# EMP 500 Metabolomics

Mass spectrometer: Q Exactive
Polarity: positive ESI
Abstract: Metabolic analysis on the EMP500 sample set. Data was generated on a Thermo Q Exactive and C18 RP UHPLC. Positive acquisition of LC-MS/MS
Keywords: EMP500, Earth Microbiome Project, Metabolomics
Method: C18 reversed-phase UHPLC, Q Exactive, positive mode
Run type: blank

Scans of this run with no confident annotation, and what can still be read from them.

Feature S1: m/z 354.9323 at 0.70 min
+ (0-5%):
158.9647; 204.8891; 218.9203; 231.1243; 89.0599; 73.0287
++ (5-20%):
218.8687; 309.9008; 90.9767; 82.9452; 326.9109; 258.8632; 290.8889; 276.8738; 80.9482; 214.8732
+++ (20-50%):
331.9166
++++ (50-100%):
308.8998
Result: Reads as inorganic or metal-containing ion.

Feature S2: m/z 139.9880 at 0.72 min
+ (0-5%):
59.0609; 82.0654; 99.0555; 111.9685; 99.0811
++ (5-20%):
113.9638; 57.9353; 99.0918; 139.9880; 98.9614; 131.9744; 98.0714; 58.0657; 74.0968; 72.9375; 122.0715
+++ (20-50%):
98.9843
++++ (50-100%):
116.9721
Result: Reads as inorganic or metal-containing ion.

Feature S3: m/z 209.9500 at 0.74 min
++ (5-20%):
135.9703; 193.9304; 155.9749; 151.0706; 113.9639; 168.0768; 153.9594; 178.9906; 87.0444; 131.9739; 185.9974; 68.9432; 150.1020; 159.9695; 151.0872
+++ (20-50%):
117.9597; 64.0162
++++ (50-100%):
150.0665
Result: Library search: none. No confident formula.
